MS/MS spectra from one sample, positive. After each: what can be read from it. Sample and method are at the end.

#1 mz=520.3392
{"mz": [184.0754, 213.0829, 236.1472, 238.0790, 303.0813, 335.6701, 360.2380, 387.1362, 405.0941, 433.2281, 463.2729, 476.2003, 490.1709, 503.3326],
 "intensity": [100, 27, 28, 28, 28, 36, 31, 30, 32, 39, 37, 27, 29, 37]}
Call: Tentative composition C26H51NO7P+. tR 6.5 min.

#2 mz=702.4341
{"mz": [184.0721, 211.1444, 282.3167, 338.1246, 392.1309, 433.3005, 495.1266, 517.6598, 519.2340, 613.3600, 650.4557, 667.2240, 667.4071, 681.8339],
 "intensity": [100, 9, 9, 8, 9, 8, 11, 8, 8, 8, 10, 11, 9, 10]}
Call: Tentative composition C36H65NO10P+. Class: Glycerophospholipids. Estimated probability 0.57. tR 6.7 min.
Peak assignments: 519.2340: C24H40O10P+ loss of C12H25N; 338.1246: C16H20NO7+; 184.0721: C9H12O4+•

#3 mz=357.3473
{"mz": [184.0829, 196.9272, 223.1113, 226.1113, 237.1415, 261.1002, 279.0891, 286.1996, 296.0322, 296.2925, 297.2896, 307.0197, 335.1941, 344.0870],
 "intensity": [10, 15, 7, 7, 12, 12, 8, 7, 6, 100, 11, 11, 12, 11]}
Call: Composition C21H45N2O2+; not identified further. A better scan would help confirm this. tR 6.7 min.

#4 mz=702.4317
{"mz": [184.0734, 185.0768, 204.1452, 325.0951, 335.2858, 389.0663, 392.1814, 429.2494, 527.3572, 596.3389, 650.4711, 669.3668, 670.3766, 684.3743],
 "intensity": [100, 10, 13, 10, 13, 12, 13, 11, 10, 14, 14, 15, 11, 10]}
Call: Tentatively the lipid PS 30:3 (C36H64NO10P, [M+H]+). A better scan would help confirm this. Estimated probability 0.67. tR 6.7 min.
Peak assignments: 392.1814: C17H31NO7P+; 325.0951: C18H15NO5+•; 184.0734: C5H15NO4P+

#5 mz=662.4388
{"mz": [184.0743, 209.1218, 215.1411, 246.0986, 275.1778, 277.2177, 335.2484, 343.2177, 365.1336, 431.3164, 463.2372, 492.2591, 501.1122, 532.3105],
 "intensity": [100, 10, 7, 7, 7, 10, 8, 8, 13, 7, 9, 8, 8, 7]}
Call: Tentative composition C34H65NO9P+. A better scan would help confirm this. tR 6.8 min.

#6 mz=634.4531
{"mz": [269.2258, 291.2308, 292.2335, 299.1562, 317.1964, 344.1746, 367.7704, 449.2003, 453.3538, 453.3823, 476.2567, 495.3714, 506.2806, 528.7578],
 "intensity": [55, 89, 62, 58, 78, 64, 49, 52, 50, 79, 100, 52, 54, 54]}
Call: Tentative composition C33H64NO10+. tR 7.1 min.

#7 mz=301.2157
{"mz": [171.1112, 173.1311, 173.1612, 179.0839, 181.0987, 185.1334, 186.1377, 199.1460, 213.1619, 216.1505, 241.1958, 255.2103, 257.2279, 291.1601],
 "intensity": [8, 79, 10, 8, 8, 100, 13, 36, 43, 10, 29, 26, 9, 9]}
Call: Composition C20H29O2+; not identified further. A better scan would help confirm this. tR 7.2 min.

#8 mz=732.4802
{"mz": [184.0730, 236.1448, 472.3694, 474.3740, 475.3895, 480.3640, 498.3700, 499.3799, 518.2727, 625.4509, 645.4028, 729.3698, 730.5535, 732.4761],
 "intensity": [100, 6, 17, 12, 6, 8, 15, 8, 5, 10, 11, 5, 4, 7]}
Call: Probably PS 32:2, C38H70NO10P, as [M+H]+. Estimated probability 0.74. tR 7.4 min.
Peak assignments: 732.4761: C38H71NO10P+ precursor; 498.3700: C28H53NO4P+; 475.3895: C27H56O4P+; 184.0730: C5H15NO4P+

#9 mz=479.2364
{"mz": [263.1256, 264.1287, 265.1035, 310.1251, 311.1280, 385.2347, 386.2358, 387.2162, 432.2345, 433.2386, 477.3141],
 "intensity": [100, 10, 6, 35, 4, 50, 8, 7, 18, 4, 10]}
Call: Tentative composition C22H36N2NaO8+. Estimated probability 0.64. tR 7.4 min.
Peak assignments: 385.2347: C19H33N2O6+ loss of C3H3NaO2; 310.1251: C13H21NNaO6+ loss of C9H15NO2; 263.1256: C13H20NaO4+

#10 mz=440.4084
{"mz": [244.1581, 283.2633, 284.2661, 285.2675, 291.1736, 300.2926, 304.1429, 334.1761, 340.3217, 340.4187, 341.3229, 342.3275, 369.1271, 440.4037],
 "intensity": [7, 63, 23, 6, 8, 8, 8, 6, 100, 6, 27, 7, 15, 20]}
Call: Tentative composition C27H54NO3+. Estimated probability 0.75. tR 7.4 min.
Peak assignments: 340.3217: C21H42NO2+ loss of C6H12O; 283.2633: C18H35O2+ loss of C9H19NO

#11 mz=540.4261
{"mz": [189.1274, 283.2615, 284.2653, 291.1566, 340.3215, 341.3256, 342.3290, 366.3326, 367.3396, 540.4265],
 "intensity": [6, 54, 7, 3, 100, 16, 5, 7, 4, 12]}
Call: Ion C31H58NO6+, likely [M+H]+ of C31H57NO6; structure open. Estimated probability 0.77. tR 7.5 min.
Peak assignments: 540.4265: C31H58NO6+ precursor; 340.3215: C21H42NO2+; 283.2615: C18H35O2+; 189.1274: C13H17O+
Candidates for C31H57NO6 [M+H]+, with the chance of each: CCCCCCCCCCCCCCCC(=O)OCCN1C(C)(C)CC(OC(=O)CCC(=O)O)CC1(C)C (in silico) (23%); none of these (77%)

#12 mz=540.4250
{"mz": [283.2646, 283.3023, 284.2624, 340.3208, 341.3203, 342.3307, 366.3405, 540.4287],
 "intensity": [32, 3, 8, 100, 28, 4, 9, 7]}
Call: Tentative composition C31H58NO6+. A better scan would help confirm this. Estimated probability 0.79. tR 7.5 min.
Peak assignments: 540.4287: C31H58NO6+ precursor; 340.3208: C21H42NO2+

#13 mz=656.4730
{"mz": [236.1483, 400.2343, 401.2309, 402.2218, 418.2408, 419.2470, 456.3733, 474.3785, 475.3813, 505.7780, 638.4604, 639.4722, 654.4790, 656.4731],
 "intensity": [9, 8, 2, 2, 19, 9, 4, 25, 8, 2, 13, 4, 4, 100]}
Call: Tentative composition C36H66NO9+. Estimated probability 0.59. tR 7.7 min.
Peak assignments: 656.4731: C36H66NO9+ precursor; 639.4722: C36H65NO8+•; 638.4604: C36H64NO8+ loss of H2O; 474.3785: C26H52NO6+ loss of C10H14O3; 400.2343: C20H34NO7+; 236.1483: C10H22NO5+

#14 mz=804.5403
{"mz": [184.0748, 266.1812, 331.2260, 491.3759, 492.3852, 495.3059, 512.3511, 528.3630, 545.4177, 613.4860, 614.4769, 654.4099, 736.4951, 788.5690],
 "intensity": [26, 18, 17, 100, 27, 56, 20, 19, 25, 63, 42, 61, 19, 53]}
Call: Tentative composition C42H79NO11P+. A better scan would help confirm this. tR 7.8 min.

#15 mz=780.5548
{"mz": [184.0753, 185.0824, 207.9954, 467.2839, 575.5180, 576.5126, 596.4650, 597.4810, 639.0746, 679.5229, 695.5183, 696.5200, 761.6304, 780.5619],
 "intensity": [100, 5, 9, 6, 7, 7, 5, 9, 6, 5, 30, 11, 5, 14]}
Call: Ion C44H79NO8P+, likely [M+H]+ of C44H78NO8P; structure open. Estimated probability 0.81. tR 7.9 min.
Peak assignments: 780.5619: C44H79NO8P+ precursor; 184.0753: C12H10NO+

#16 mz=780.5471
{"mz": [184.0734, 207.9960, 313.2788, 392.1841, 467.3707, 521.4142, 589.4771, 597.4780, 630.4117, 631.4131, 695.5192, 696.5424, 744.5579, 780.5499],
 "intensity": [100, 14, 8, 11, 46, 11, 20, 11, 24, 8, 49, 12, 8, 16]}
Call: Tentative composition C42H80NNaO8P+. Another ion of the same compound would help confirm this. Estimated probability 0.74. tR 8.1 min.
Peak assignments: 780.5499: C42H80NNaO8P+ precursor; 589.4771: C35H66NaO5+ loss of C7H14NO3P

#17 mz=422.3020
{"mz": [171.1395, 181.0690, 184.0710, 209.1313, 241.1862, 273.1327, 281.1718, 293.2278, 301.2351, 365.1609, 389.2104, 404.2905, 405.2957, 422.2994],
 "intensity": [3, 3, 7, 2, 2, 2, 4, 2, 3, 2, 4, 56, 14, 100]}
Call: Losses from the precursor: H2O to 404.2905. Ranked ion formulas (unconfirmed): C23H40N3O4+ 0.19. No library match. tR 8.3 min.

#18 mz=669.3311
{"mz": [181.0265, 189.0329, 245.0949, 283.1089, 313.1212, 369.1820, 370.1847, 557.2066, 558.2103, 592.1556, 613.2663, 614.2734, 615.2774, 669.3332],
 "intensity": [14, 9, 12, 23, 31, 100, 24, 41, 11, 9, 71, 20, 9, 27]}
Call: Tentative composition C34H55O9P2+. Another ion of the same compound would help confirm this. Estimated probability 0.77. tR 8.3 min.
Peak assignments: 669.3332: C34H55O9P2+ precursor; 614.2734: C30H48O9P2+•; 613.2663: C30H47O9P2+ loss of C4H8; 557.2066: C26H39O9P2+ loss of C8H16; 369.1820: C19H30O5P+; 283.1089: C14H20O4P+; 245.0949: C18H13O+; 181.0265: C5H10O5P+

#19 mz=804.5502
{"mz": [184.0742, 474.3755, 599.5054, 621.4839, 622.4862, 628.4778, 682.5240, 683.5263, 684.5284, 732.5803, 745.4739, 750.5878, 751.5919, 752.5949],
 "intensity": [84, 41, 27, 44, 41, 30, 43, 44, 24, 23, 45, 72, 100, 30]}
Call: Tentative composition C44H80NNaO8P+. tR 8.7 min.

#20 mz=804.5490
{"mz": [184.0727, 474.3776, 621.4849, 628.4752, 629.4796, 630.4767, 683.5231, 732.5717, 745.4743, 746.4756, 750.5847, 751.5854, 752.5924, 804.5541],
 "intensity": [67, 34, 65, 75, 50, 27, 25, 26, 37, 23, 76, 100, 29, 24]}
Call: Tentative composition C44H80NNaO8P+. tR 8.7 min.

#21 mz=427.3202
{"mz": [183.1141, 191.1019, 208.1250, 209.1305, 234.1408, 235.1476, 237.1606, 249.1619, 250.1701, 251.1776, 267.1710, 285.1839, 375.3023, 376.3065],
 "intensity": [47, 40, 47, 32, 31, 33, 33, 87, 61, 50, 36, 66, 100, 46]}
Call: Composition C28H43O3+; not identified further. tR 8.8 min.

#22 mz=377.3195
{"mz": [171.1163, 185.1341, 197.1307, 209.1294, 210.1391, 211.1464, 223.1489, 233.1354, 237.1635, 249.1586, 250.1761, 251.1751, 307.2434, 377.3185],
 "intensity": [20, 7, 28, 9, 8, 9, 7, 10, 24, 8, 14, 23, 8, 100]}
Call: Tentative composition C28H41+. A better scan would help confirm this. tR 8.8 min.

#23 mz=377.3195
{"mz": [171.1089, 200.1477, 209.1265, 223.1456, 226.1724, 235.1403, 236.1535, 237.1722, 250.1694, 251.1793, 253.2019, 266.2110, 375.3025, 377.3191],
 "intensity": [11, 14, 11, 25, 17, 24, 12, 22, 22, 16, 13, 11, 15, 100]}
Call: Tentative composition C28H41+. A better scan would help confirm this. Some main peaks are unassigned, so the spectrum may be mixed. tR 8.9 min.

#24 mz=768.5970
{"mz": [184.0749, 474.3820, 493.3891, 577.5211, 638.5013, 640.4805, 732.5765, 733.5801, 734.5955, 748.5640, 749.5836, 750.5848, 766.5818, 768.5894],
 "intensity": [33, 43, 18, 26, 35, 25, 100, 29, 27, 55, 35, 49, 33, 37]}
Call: Losses from the precursor: H2O to 750.5848, 2 H2O to 732.5765. No confident formula. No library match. tR 8.9 min.

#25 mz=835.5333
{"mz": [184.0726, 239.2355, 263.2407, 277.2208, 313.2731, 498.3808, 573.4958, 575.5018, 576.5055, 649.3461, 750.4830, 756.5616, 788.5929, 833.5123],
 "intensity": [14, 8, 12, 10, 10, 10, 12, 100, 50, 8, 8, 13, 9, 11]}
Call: Ion C43H80O13P+, likely [M+H]+ of C43H79O13P; structure open. Class: Glycerophospholipids. Estimated probability 0.81. tR 8.9 min.
Peak assignments: 575.5018: C37H67O4+; 313.2731: C19H37O3+; 184.0726: C9H12O4+•

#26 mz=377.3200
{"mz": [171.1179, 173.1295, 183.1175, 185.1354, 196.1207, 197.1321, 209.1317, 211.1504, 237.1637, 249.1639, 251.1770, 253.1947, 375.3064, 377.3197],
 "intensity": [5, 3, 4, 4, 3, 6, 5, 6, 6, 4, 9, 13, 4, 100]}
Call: Tentative composition C28H41+. A better scan would help confirm this. tR 8.9 min.

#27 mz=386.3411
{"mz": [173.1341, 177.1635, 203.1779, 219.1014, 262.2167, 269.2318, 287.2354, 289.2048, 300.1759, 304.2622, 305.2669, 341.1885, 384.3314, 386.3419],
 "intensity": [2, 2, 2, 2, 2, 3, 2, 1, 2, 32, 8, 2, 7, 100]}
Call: Tentative composition C26H44NO+. A better scan would help confirm this. Estimated probability 0.84. tR 9.0 min.
Peak assignments: 386.3419: C26H44NO+ precursor; 304.2622: C20H34NO+ loss of C6H10; 287.2354: C20H31O+ loss of C6H13N; 262.2167: C17H28NO+ loss of C9H16; 177.1635: C13H21+
Candidates for C26H43NO [M+H]+, with the chance of each: C=C1CCC2C(CC)(CCC3C(C)(C(=O)NC4CCCCC4)CCCC23C)C1 (12%); C=CC1(C)CCC2C(CCC3C(C)(C(=O)NC4CCCCC4)CCCC23C)C1 (9%); none of these (79%)

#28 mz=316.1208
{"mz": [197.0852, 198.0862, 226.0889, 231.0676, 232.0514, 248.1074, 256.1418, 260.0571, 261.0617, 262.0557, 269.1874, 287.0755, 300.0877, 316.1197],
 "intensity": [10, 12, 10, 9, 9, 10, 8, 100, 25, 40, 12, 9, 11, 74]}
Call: [M+H]+ of C17H18ClN3O; best candidate, uncertain: Bumetrizole, Cc1cc(-n2nc3ccc(Cl)cc3n2)c(O)c(C(C)(C)C)c1. A better scan would help confirm this. Estimated probability 0.58. tR 9.1 min.
Peak assignments: 316.1197: C17H19ClN3O+ precursor; 260.0571: C13H11ClN3O+ loss of C4H8; 248.1074: C14H17ClN2+•; 232.0514: C13H11ClNO+ loss of C4H8N2; 231.0676: C13H12ClN2+ loss of C4H7NO
Candidates for C17H18ClN3O [M+H]+, with the chance of each: Bumetrizole, Cc1cc(-n2nc3ccc(Cl)cc3n2)c(O)c(C(C)(C)C)c1 (58%); none of these (42%)

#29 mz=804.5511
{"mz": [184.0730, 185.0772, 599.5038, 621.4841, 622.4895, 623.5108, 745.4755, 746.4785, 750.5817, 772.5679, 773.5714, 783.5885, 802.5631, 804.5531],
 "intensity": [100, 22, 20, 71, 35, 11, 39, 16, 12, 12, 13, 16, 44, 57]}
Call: Tentative composition C44H80NNaO8P+. Estimated probability 0.67. tR 9.1 min.
Peak assignments: 804.5531: C44H80NNaO8P+ precursor; 745.4755: C41H71NaO8P+ loss of C3H9N; 599.5038: C39H67O4+

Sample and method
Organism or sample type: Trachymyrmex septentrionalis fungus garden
Mass spectrometer: maXis
Study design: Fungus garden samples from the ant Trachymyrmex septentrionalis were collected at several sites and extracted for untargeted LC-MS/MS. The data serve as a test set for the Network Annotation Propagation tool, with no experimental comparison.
Material: fungus garden
Extract: dichloromethane/methanol
Method: C18 reversed phase, ESI, maXis Q-TOF
Dataset: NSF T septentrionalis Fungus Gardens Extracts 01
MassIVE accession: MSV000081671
